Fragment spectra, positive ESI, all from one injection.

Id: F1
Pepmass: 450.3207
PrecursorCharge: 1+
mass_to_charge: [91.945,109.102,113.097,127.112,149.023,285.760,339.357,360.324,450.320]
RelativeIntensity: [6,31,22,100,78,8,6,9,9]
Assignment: Ion formula probably C26H44NO5+. Likely class: Benzene and substituted derivatives. Retention 661 s.
Annotated peaks: 450.320: precursor; 149.023: C8H5O3+; 127.112: C8H15O+; 113.097: C7H13O+; 109.102: C8H13+

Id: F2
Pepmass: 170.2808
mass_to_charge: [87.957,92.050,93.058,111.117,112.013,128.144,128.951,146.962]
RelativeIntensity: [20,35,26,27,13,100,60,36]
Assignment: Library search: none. Formula: undetermined. Retention 516 s.

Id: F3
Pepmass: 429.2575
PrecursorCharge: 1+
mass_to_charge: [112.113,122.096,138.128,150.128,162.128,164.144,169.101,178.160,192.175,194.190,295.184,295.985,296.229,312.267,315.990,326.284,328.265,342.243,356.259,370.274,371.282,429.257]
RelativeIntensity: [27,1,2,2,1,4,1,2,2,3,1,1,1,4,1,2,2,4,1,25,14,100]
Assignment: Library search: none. Ranked ion formulas (unconfirmed): C25H37N2O2S+ (90% of fragment height). Retention 488 s.

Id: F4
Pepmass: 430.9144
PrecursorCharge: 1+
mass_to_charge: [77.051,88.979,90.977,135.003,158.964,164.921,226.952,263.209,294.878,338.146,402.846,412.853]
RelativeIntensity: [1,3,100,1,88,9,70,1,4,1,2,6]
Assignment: Reads as salt cluster ion (C6H6O12Na7+). Retention 44 s.

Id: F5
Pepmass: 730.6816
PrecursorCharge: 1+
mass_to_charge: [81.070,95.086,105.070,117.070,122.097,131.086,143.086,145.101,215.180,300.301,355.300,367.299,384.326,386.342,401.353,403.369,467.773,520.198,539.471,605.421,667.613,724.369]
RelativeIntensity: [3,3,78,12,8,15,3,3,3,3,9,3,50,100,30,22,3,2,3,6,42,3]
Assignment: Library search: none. Ranked ion formulas (unconfirmed): C46H88N3O3+ (92% of fragment height). Retention 683 s.

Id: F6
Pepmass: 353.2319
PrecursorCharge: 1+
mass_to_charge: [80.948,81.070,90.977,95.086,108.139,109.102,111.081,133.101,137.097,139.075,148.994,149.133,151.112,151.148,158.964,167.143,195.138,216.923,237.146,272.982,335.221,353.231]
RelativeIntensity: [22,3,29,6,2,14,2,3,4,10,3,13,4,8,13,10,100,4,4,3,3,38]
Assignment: Ion formula probably C20H33O5+. Retention 624 s.
Annotated peaks: 353.231: precursor; 195.138: C12H19O2+ loss of C8H14O3; 167.143: C11H19O+ loss of C9H14O4; 151.148: C11H19+; 149.133: C11H17+; 139.075: C8H11O2+; 137.097: C9H13O+; 109.102: C8H13+; 95.086: C7H11+

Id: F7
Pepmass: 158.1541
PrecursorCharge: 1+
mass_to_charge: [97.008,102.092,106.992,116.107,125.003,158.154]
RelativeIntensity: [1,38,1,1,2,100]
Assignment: Likely formula C9H19NO ([M+H]+, ion C9H20NO+). Retention 482 s.
Annotated peaks: 158.154: precursor; 102.092: C5H12NO+ loss of C4H8

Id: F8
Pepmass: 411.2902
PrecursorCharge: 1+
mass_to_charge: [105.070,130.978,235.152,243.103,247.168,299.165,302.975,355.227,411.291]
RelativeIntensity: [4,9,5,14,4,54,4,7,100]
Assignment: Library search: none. Ranked ion formulas (unconfirmed): C27H39O3+ (63% of fragment height). Retention 702 s.

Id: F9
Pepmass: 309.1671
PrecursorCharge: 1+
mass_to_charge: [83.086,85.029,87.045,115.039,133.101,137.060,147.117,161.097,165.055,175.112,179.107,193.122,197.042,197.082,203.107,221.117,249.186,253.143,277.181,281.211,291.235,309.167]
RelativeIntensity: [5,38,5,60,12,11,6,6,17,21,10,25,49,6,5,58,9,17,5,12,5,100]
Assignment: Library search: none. Ranked ion formulas (unconfirmed): C15H26NaO5+ (89% of fragment height). Retention 617 s.

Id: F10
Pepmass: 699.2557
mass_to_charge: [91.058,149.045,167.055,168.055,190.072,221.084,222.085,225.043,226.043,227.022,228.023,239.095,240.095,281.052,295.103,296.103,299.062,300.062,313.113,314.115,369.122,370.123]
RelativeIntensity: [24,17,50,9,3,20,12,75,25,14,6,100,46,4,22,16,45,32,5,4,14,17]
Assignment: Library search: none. Formula: undetermined. Retention 767 s.

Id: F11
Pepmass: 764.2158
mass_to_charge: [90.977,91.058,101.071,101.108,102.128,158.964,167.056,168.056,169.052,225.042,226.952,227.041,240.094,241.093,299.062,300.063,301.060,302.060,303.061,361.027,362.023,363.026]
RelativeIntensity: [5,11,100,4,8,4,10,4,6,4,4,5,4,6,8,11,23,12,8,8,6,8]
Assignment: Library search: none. Formula: undetermined. Retention 785 s.

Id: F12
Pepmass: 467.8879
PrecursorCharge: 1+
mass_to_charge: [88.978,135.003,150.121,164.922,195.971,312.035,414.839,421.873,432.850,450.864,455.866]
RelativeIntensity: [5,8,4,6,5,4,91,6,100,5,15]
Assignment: Likely inorganic or metal-containing ion. Retention 45 s.

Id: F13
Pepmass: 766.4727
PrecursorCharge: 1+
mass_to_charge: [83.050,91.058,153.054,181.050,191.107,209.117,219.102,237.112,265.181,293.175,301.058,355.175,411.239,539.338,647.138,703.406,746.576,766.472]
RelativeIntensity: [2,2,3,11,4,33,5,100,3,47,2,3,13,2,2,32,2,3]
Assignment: Ion formula probably C41H68NO12+. Retention 643 s.
Annotated peaks: 766.472: precursor; 703.406: C39H59O11+ loss of C2H9NO; 411.239: C22H35O7+; 293.175: C17H25O4+; 237.112: C13H17O4+; 219.102: C13H15O3+; 209.117: C12H17O3+; 181.050: C9H9O4+

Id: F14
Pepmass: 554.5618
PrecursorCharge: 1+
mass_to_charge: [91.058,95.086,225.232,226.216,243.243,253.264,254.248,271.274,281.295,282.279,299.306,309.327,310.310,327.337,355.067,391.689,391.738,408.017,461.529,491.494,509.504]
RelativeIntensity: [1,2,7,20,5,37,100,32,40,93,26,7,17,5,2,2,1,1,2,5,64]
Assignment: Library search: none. Ranked ion formulas (unconfirmed): C34H72N3O2+ (89% of fragment height). Mass differences fit C2H7N to 509.504. Retention 726 s.

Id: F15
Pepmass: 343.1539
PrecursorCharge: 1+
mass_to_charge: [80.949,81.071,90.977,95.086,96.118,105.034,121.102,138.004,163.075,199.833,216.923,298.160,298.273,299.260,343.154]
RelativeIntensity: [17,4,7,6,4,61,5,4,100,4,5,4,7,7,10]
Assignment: Tentatively Di(propylene glycol) dibenzoate, CC(COCC(C)OC(=O)c1ccccc1)OC(=O)c1ccccc1 or a related isomer (C20H22O5, [M+H]+). Retention 621 s.
Annotated peaks: 343.154: precursor; 163.075: C10H11O2+ loss of C10H12O3; 121.102: C9H13+; 105.034: C7H5O+; 95.086: C7H11+
Candidates for C20H22O5 [M+H]+, with the chance of each: 0.36 Di(propylene glycol) dibenzoate, CC(COCC(C)OC(=O)c1ccccc1)OC(=O)c1ccccc1; 0.24 2-(2-benzoyloxypropoxy)propyl benzoate, CC(COC(=O)c1ccccc1)OCC(C)OC(=O)c1ccccc1; 0.11 3-(3-benzoyloxypropoxy)propyl benzoate, O=C(OCCCOCCCOC(=O)c1ccccc1)c1ccccc1; 0.29 other

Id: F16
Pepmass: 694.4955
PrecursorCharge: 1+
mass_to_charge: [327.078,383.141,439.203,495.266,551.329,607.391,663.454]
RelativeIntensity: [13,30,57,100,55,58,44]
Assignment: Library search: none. Ranked ion formulas (unconfirmed): C43H69NO4P+ (100% of fragment height). Mass differences fit CH5N to 663.454. Retention 665 s.

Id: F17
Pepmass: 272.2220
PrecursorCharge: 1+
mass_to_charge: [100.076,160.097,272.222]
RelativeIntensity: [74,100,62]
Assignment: Likely formula C15H29NO3 ([M+H]+, ion C15H30NO3+). Retention 433 s.
Annotated peaks: 272.222: precursor; 160.097: C7H14NO3+ loss of C8H16; 100.076: C5H10NO+ loss of C10H20O2

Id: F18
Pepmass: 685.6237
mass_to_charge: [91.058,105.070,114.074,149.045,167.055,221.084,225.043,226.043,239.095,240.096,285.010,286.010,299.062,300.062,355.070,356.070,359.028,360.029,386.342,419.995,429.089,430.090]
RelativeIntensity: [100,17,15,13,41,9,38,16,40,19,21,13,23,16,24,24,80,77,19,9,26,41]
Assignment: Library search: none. Formula: undetermined. Retention 683 s.

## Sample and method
Source given for the study: environmental samples
Instrument: Q Exactive
Preparation in this study: Solid-phase extraction (PPL) of seawater DOM; 2D-LC with first-dimension fractionation, then reversed-phase LC-MS/MS on Q Exactive, acidic and basic conditions.
Method: acidic mobile phase
Material: seawater dissolved organic matter
Setting: surface seawater, pier
Study: 2D-DOM I
